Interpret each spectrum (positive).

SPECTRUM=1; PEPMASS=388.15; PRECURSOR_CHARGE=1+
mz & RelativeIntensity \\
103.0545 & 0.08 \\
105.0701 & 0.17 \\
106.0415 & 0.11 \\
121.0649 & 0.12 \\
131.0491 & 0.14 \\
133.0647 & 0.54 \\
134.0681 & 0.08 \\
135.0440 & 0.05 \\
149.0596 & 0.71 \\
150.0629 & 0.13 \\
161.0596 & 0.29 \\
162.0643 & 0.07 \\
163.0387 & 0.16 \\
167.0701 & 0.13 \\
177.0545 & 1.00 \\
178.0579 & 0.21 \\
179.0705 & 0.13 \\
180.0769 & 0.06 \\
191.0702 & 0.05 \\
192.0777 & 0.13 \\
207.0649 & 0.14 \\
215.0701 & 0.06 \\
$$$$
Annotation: Small ions: 105.0701 C8H9+, 103.0545 C8H7+. Retention time: 3.8 min.

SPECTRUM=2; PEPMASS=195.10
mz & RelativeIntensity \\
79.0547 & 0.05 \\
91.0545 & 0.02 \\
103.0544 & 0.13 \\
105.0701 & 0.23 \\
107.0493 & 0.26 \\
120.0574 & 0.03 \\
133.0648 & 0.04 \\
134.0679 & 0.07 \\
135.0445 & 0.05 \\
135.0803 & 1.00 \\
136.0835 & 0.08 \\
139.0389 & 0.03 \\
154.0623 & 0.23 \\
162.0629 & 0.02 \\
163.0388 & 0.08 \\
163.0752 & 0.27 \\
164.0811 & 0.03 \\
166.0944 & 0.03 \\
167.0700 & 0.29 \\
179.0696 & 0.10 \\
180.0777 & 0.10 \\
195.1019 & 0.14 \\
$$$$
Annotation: Small ions: 105.0701 C8H9+, 103.0544 C8H7+. Retention time: 3.8 min.

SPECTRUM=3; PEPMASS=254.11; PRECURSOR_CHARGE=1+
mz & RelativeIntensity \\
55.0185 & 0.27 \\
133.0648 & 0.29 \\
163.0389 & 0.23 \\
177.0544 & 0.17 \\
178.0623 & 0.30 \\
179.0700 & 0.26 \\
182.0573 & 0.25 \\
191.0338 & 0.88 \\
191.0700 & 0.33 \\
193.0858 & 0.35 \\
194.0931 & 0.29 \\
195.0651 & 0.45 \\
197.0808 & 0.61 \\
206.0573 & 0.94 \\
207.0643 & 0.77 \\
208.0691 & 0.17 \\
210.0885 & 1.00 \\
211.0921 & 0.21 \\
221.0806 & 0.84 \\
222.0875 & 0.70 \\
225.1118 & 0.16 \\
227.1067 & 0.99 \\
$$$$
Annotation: Tentative composition C13H17O5+. What was isolated is the M+1 isotope of that ion. Retention time: 3.7 min.

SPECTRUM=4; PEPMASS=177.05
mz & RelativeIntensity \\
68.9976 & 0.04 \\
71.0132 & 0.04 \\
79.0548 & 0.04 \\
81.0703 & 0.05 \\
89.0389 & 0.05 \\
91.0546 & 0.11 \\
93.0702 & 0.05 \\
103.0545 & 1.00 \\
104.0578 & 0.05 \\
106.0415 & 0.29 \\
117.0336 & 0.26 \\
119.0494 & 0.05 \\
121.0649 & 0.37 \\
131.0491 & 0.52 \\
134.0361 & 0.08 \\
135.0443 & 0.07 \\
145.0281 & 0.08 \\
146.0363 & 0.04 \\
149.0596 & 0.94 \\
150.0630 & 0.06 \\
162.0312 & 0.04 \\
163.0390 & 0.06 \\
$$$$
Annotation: Small ions: 103.0545 C8H7+, 91.0546 C7H7+, 89.0389 C7H5+. Retention time: 3.8 min.

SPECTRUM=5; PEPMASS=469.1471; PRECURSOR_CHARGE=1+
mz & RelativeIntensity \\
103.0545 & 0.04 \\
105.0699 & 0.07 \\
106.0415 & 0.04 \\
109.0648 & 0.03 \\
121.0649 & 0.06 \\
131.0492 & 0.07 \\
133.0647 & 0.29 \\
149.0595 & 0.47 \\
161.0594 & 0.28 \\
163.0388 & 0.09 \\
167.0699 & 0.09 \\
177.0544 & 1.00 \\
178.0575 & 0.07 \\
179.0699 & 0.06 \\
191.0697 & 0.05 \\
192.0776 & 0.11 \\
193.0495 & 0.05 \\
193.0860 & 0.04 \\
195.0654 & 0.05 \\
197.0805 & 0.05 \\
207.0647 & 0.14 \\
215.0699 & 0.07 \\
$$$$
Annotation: Small ions: 105.0699 C8H9+. Retention time: 3.8 min.

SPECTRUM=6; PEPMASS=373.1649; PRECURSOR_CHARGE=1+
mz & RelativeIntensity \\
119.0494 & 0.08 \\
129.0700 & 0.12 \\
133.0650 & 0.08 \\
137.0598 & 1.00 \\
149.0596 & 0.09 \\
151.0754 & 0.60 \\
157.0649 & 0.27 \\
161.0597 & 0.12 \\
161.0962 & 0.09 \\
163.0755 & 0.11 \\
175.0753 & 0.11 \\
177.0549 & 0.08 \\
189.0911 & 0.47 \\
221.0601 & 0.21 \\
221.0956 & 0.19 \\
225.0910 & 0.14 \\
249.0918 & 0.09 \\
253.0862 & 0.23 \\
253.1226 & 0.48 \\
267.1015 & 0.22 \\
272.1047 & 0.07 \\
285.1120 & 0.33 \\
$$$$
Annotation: Small ions: 129.0700 C10H9+. Retention time: 3.7 min.

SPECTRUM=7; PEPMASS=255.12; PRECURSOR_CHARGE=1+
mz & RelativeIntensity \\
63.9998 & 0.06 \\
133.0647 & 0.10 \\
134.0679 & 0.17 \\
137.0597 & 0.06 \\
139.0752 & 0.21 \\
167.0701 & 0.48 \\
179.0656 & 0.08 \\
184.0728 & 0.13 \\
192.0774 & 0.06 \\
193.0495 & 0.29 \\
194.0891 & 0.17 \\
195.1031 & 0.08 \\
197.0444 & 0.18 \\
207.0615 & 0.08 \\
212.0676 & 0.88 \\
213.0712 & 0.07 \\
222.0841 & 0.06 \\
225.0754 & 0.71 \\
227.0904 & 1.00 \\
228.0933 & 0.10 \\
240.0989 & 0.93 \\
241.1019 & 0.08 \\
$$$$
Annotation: No annotation. Retention time: 3.7 min.

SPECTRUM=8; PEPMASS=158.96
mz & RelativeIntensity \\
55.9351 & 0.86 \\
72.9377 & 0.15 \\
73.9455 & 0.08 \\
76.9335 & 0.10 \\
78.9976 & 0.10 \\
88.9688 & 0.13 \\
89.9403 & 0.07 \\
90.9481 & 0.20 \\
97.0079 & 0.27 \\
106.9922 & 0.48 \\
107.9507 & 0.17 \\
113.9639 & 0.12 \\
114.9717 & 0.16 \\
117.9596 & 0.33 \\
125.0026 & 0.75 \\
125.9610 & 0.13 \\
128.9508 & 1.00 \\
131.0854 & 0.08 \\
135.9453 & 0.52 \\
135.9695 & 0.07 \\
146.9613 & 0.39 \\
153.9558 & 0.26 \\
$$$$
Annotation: Reads as inorganic or metal-containing ion. Retention time: 3.7 min.

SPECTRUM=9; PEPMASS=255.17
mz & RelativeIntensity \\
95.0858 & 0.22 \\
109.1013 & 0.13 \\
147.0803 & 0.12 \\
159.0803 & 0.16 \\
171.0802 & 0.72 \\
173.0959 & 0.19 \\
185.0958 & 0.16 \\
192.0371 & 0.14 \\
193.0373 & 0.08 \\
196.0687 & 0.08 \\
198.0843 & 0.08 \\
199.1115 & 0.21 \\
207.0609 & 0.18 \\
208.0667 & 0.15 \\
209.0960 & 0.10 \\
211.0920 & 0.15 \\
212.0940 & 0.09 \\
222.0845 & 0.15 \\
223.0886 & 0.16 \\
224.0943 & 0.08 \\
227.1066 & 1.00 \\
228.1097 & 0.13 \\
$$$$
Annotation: Small ions: 109.1013 C8H13+, 95.0858 C7H11+. Retention time: 3.7 min.

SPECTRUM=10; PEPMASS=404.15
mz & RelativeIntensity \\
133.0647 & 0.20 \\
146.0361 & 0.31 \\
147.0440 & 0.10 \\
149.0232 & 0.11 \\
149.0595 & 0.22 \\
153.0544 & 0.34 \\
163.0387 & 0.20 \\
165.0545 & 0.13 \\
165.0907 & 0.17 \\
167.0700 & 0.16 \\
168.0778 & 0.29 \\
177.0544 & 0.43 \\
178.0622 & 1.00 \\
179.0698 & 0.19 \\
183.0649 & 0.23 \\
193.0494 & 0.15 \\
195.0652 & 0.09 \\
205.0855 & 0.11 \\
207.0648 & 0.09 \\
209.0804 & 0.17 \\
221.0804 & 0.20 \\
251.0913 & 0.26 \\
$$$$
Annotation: Not annotated. Retention time: 3.7 min.

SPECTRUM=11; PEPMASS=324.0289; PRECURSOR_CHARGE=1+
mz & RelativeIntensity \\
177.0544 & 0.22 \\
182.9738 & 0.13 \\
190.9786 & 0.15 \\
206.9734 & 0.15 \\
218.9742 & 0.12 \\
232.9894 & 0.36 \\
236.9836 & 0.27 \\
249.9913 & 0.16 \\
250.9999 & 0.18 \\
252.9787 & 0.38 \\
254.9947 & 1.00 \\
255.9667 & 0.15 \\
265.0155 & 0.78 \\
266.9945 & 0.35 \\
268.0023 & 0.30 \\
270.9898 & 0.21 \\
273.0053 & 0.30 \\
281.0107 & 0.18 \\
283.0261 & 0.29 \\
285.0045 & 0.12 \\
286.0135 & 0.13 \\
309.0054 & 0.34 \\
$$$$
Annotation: Reads as metal adduct ion. Retention time: 3.8 min.

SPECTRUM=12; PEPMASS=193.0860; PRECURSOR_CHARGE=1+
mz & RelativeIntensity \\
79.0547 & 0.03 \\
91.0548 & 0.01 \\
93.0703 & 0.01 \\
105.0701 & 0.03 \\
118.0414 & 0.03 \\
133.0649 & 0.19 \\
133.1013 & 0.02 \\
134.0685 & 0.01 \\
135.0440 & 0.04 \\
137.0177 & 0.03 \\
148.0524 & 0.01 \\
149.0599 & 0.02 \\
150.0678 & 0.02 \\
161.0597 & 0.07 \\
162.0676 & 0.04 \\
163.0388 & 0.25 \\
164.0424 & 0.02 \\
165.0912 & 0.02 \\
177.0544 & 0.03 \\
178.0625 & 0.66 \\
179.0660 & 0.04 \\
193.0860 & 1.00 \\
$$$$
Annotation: Small ions: 79.0547 C6H7+. Retention time: 3.6 min.

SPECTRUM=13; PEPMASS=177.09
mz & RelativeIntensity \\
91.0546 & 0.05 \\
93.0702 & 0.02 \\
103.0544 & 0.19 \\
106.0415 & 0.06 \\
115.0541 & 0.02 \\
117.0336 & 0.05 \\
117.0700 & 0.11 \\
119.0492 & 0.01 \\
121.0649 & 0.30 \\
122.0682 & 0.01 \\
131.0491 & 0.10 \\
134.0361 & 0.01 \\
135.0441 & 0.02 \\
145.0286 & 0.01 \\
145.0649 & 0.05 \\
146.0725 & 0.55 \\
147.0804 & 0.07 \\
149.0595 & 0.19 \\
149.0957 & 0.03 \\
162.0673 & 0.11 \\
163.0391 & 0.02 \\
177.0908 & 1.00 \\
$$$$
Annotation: Small ions: 117.0700 C9H9+, 103.0544 C8H7+, 91.0546 C7H7+. Retention time: 3.8 min.

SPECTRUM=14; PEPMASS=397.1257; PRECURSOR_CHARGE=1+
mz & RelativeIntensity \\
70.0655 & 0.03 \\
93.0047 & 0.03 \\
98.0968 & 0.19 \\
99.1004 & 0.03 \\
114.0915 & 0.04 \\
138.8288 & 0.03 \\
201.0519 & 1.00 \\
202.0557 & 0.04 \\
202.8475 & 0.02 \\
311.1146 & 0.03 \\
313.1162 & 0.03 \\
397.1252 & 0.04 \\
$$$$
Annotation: Small ions: 98.0968 C6H12N+. Retention time: 3.8 min.

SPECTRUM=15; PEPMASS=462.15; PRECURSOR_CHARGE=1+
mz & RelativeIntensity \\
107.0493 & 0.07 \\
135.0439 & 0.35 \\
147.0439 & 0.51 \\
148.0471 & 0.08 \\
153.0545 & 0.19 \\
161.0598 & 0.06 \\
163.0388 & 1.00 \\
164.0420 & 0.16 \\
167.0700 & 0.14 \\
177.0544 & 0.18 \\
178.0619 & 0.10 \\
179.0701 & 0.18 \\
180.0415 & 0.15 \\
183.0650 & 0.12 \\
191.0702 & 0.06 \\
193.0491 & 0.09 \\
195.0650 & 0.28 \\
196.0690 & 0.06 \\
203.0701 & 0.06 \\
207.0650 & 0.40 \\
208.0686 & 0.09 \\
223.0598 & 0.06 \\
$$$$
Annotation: Tentative composition C23H25O10+. What was isolated is the M+1 isotope of that ion. Retention time: 3.6 min.

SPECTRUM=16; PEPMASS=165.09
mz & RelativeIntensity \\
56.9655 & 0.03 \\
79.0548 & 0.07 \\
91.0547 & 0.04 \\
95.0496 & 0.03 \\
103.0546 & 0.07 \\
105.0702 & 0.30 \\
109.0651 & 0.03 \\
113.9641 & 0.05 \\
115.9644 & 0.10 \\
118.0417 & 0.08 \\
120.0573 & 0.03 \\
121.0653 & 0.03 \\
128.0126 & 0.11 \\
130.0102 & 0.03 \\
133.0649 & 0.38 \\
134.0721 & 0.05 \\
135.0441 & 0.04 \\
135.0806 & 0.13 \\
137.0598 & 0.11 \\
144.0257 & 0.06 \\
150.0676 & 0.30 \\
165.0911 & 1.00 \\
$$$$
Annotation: Small ions: 105.0702 C8H9+, 103.0546 C8H7+, 79.0548 C6H7+. Retention time: 3.8 min.

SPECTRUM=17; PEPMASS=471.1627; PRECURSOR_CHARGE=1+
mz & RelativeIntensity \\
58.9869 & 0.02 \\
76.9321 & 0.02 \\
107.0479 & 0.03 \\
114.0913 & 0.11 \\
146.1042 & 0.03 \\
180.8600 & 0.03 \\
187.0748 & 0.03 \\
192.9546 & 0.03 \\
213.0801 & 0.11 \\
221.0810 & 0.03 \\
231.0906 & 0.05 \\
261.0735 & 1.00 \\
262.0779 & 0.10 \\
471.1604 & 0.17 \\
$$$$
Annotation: No confident match or formula. Retention time: 3.7 min.

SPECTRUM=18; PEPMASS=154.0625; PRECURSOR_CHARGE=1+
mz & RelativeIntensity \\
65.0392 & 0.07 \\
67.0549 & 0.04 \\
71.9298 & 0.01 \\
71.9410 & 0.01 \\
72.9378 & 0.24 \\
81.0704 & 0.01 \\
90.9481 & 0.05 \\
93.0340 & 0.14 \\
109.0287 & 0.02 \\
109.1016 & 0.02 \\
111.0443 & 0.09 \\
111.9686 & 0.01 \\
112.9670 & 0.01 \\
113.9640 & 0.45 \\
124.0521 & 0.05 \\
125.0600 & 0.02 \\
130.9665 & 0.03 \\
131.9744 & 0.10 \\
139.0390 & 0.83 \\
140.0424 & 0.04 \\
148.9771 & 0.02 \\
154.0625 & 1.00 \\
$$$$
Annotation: Small ions: 93.0340 C6H5O+, 65.0392 C5H5+. Retention time: 3.6 min.

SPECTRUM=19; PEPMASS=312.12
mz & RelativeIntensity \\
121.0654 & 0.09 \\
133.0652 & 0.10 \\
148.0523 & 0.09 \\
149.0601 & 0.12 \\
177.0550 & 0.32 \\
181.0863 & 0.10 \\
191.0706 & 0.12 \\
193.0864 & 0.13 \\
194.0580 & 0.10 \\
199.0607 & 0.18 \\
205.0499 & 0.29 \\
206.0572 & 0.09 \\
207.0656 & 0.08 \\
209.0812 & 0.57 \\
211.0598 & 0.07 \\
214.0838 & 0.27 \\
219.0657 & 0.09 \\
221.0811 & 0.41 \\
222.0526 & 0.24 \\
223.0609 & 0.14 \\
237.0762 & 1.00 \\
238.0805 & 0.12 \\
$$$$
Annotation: Small ions: 121.0654 C8H9O+. Retention time: 3.6 min.

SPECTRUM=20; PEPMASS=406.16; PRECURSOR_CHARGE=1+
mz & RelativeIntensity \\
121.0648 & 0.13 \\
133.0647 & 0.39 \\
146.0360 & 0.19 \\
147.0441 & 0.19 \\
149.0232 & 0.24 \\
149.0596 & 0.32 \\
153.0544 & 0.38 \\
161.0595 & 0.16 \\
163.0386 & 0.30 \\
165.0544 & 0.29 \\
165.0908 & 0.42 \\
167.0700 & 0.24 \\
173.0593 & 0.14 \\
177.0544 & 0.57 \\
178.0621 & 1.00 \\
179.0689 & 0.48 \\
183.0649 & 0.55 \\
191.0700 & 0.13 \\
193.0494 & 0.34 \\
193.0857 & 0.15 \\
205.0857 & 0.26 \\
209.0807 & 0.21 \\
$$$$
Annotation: Unknown. Retention time: 3.7 min.

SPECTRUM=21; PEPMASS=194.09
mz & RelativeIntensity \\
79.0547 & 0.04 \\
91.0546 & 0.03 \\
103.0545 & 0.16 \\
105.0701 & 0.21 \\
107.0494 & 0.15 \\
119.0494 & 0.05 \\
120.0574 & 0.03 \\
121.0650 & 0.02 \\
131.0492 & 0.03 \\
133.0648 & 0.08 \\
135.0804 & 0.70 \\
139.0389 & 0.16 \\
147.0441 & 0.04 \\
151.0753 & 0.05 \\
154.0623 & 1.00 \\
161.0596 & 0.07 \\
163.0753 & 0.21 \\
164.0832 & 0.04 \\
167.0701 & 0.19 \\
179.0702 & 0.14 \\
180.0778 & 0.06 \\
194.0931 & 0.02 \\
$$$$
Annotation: Unknown. Retention time: 3.7 min.

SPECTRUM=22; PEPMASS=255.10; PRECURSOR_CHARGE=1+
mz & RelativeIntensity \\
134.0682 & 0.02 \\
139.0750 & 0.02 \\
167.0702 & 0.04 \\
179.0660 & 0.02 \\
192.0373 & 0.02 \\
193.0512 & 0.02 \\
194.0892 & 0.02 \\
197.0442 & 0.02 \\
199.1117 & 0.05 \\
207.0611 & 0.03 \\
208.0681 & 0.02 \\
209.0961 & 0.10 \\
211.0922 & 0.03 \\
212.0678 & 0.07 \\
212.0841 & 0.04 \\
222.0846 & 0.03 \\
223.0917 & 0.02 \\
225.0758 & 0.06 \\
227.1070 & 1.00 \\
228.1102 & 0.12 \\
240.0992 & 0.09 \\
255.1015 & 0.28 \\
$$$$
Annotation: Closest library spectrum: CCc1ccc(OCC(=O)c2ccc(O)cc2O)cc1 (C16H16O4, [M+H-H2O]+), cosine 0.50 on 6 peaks; too weak to name it. Retention time: 3.7 min.

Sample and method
Source: Euphorbiaceae
Instrument: Q-Exactive Plus
Preparation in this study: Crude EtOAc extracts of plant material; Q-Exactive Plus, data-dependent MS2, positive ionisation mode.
Method: Q-Exactive Plus, ddMS2, positive mode
Material: plant crude extract
Extract: ethyl acetate
Setting: New Caledonia
Study: New Caledonian Euphorbiaceae part1
Keywords: euphorbiaceae, new-caledonia
MassIVE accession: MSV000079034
